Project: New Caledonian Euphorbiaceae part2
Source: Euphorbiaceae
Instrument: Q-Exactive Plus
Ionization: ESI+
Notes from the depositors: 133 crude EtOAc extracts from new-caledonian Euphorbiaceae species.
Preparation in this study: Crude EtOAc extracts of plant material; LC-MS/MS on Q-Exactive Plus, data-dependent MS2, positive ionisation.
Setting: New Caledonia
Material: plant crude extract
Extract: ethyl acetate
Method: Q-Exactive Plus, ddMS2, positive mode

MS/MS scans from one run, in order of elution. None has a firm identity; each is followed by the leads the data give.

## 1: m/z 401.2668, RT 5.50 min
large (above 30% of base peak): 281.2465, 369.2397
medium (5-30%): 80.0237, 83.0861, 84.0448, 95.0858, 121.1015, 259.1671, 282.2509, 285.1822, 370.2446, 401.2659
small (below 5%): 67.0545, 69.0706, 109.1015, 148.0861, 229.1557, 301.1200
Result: By mass alone: 95.0858 C7H11+, 84.0448 C4H6NO+, 83.0861 C6H11+.

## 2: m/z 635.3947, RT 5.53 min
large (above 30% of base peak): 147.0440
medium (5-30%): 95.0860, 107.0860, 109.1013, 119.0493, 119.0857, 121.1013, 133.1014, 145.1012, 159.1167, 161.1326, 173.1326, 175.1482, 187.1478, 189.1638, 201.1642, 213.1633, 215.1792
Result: By mass alone: 173.1326 C13H17+, 161.1326 C12H17+, 159.1167 C12H15+, 145.1012 C11H13+, 133.1014 C10H13+, 119.0857 C9H11+, 109.1013 C8H13+, 107.0860 C8H11+, 95.0860 C7H11+.

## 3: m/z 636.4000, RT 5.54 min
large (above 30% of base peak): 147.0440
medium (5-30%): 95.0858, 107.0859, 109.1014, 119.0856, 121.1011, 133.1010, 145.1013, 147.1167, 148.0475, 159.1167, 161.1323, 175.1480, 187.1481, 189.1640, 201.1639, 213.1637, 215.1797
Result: Best ion formula, uncertain: C39H55O7+. What was isolated is the M+1 isotope of that ion. (p = 0.71)

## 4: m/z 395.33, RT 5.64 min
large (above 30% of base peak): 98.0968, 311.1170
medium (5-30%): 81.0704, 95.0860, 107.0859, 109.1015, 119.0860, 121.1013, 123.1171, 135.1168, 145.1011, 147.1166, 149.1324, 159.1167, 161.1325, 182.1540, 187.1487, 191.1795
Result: By mass alone: 161.1325 C12H17+, 159.1167 C12H15+, 149.1324 C11H17+, 147.1166 C11H15+, 145.1011 C11H13+, 135.1168 C10H15+, 123.1171 C9H15+, 119.0860 C9H11+, 109.1015 C8H13+, 107.0859 C8H11+, 98.0968 C6H12N+, 95.0860 C7H11+, 81.0704 C6H9+.

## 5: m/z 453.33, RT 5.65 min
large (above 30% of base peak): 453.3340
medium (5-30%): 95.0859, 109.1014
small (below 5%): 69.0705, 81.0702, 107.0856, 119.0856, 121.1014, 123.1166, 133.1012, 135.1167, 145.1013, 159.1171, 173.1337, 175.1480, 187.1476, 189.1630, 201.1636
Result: By mass alone: 159.1171 C12H15+, 145.1013 C11H13+, 135.1167 C10H15+, 133.1012 C10H13+, 123.1166 C9H15+, 119.0856 C9H11+, 109.1014 C8H13+, 107.0856 C8H11+, 95.0859 C7H11+, 81.0702 C6H9+, 69.0705 C5H9+.

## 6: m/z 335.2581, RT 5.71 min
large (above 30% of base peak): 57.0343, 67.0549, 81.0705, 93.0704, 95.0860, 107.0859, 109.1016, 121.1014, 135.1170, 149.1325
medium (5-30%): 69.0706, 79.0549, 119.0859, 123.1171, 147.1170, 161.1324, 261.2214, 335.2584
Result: By mass alone: 161.1324 C12H17+, 149.1325 C11H17+, 147.1170 C11H15+, 135.1170 C10H15+, 123.1171 C9H15+, 119.0859 C9H11+, 109.1016 C8H13+, 107.0859 C8H11+, 95.0860 C7H11+, 93.0704 C7H9+, 81.0705 C6H9+, 79.0549 C6H7+.

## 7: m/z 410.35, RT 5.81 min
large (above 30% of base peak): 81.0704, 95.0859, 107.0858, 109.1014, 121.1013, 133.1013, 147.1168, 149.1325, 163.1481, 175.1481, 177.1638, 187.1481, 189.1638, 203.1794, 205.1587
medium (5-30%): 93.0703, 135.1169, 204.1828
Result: Composition C29H45O+; not identified further. What was isolated is the M+1 isotope of that ion. (p = 0.96)

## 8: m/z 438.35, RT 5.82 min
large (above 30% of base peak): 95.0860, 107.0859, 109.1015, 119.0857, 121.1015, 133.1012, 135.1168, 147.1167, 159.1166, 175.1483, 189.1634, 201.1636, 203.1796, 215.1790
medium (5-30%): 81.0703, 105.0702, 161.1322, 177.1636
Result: By mass alone: 159.1166 C12H15+, 147.1167 C11H15+, 135.1168 C10H15+, 133.1012 C10H13+, 119.0857 C9H11+, 109.1015 C8H13+, 107.0859 C8H11+, 105.0702 C8H9+, 95.0860 C7H11+, 81.0703 C6H9+.

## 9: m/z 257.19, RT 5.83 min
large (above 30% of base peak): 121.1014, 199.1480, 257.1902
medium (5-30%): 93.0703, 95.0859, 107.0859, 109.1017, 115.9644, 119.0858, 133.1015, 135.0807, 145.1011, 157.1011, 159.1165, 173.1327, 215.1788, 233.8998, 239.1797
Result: By mass alone: 173.1327 C13H17+, 157.1011 C12H13+, 145.1011 C11H13+, 135.0807 C9H11O+, 133.1015 C10H13+, 119.0858 C9H11+, 109.1017 C8H13+, 107.0859 C8H11+, 95.0859 C7H11+, 93.0703 C7H9+.

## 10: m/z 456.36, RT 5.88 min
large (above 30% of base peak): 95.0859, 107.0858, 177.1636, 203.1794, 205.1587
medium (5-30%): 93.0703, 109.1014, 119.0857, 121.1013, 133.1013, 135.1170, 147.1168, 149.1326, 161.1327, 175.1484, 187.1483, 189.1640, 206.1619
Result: By mass alone: 161.1327 C12H17+, 149.1326 C11H17+, 147.1168 C11H15+, 135.1170 C10H15+, 133.1013 C10H13+, 119.0857 C9H11+, 109.1014 C8H13+, 107.0858 C8H11+, 95.0859 C7H11+, 93.0703 C7H9+.

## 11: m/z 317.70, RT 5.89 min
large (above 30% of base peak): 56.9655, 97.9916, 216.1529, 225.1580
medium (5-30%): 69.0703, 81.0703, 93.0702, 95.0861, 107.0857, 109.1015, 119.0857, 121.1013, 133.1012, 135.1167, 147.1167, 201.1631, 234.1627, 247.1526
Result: By mass alone: 109.1015 C8H13+, 107.0857 C8H11+, 95.0861 C7H11+, 93.0702 C7H9+, 81.0703 C6H9+, 69.0703 C5H9+.

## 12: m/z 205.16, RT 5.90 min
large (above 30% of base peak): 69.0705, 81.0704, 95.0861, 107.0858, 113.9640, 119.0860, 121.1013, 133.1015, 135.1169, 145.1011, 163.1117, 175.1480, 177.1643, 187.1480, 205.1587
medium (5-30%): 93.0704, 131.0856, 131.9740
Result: By mass alone: 163.1117 C11H15O+, 145.1011 C11H13+, 135.1169 C10H15+, 133.1015 C10H13+, 131.0856 C10H11+, 119.0860 C9H11+, 107.0858 C8H11+, 95.0861 C7H11+, 93.0704 C7H9+, 81.0704 C6H9+, 69.0705 C5H9+.

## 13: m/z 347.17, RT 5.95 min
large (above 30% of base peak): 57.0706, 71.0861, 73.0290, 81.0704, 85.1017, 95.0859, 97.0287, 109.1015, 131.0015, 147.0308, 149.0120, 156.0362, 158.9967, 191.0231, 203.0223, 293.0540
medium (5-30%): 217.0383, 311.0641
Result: By mass alone: 109.1015 C8H13+, 97.0287 C5H5O2+, 95.0859 C7H11+, 85.1017 C6H13+, 81.0704 C6H9+, 73.0290 C3H5O2+, 71.0861 C5H11+.

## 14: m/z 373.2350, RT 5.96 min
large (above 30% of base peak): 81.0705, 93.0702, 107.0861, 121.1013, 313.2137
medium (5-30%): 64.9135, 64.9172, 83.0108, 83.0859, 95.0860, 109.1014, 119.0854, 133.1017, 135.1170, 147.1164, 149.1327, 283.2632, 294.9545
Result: By mass alone: 149.1327 C11H17+, 135.1170 C10H15+, 133.1017 C10H13+, 119.0854 C9H11+, 109.1014 C8H13+, 107.0861 C8H11+, 95.0860 C7H11+, 93.0702 C7H9+, 83.0859 C6H11+, 81.0705 C6H9+.

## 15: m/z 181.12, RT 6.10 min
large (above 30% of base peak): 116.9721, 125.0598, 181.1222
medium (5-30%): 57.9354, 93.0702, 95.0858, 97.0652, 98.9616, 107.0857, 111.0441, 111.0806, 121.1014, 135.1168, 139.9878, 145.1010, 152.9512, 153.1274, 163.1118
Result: By mass alone: 111.0806 C7H11O+, 107.0857 C8H11+.

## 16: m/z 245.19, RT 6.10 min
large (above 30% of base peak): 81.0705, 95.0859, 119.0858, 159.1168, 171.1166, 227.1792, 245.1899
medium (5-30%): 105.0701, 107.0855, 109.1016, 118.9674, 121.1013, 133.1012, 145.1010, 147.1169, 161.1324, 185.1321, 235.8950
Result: By mass alone: 171.1166 C13H15+, 161.1324 C12H17+, 159.1168 C12H15+, 147.1169 C11H15+, 145.1010 C11H13+, 133.1012 C10H13+, 119.0858 C9H11+, 109.1016 C8H13+, 107.0855 C8H11+, 105.0701 C8H9+, 95.0859 C7H11+, 81.0705 C6H9+.

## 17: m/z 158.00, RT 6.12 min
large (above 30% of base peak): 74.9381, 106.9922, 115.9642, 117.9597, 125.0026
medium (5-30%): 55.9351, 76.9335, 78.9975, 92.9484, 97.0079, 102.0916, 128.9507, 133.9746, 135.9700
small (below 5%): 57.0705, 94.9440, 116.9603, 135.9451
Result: Likely inorganic or metal-containing ion. This scan alone may not settle the call. (p = 0.78)

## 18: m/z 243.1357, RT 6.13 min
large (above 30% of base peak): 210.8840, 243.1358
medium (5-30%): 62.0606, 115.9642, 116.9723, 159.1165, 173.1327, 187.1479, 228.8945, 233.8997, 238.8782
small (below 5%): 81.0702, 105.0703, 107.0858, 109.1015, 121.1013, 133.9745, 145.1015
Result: By mass alone: 173.1327 C13H17+, 145.1015 C11H13+, 109.1015 C8H13+, 107.0858 C8H11+, 105.0703 C8H9+, 81.0702 C6H9+, 62.0606 C2H8NO+.

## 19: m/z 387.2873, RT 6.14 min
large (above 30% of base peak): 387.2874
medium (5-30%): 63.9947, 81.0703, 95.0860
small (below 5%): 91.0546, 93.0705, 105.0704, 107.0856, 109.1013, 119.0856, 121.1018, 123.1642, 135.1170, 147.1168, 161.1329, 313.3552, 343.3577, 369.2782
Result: By mass alone: 161.1329 C12H17+, 147.1168 C11H15+, 135.1170 C10H15+, 119.0856 C9H11+, 109.1013 C8H13+, 107.0856 C8H11+, 105.0704 C8H9+, 95.0860 C7H11+, 93.0705 C7H9+, 91.0546 C7H7+, 81.0703 C6H9+.

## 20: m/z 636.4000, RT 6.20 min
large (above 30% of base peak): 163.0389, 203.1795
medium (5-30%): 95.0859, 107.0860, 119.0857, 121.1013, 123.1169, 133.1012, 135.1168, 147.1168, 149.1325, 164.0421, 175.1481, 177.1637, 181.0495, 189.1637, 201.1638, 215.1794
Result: Best ion formula, uncertain: C39H55O7+. What was isolated is the M+1 isotope of that ion. (p = 0.64)

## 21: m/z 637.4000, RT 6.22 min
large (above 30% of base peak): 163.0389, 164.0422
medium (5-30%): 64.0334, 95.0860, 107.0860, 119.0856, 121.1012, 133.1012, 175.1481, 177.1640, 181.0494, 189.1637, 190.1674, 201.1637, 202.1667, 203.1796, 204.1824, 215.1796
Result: Best ion formula, uncertain: C39H55O7+. What was isolated is the M+2 isotope of that ion. (p = 0.86)

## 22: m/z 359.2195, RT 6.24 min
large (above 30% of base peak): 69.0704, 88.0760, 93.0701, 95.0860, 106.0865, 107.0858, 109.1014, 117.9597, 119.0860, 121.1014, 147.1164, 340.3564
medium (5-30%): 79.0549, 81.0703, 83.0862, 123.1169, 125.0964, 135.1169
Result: By mass alone: 135.1169 C10H15+, 125.0964 C8H13O+, 123.1169 C9H15+, 119.0860 C9H11+, 109.1014 C8H13+, 107.0858 C8H11+, 106.0865 C4H12NO2+, 95.0860 C7H11+, 93.0701 C7H9+, 88.0760 C4H10NO+, 81.0703 C6H9+, 79.0549 C6H7+, 69.0704 C5H9+.

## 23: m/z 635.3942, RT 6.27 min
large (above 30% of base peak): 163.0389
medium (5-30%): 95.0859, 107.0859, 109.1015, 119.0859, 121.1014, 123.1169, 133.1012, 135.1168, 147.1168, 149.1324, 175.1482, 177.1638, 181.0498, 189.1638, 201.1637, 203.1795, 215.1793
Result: By mass alone: 149.1324 C11H17+, 147.1168 C11H15+, 135.1168 C10H15+, 133.1012 C10H13+, 123.1169 C9H15+, 119.0859 C9H11+, 109.1015 C8H13+, 107.0859 C8H11+, 95.0859 C7H11+.

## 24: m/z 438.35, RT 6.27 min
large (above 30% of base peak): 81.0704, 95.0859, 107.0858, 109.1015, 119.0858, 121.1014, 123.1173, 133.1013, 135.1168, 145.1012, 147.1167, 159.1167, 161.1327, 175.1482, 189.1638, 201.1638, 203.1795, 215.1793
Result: By mass alone: 161.1327 C12H17+, 159.1167 C12H15+, 147.1167 C11H15+, 145.1012 C11H13+, 135.1168 C10H15+, 133.1013 C10H13+, 123.1173 C9H15+, 119.0858 C9H11+, 109.1015 C8H13+, 107.0858 C8H11+, 95.0859 C7H11+, 81.0704 C6H9+.

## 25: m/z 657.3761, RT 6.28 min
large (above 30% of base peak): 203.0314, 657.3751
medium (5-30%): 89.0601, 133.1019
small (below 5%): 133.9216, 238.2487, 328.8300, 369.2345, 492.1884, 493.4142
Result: By mass alone: 133.1019 C10H13+, 89.0601 C4H9O2+.
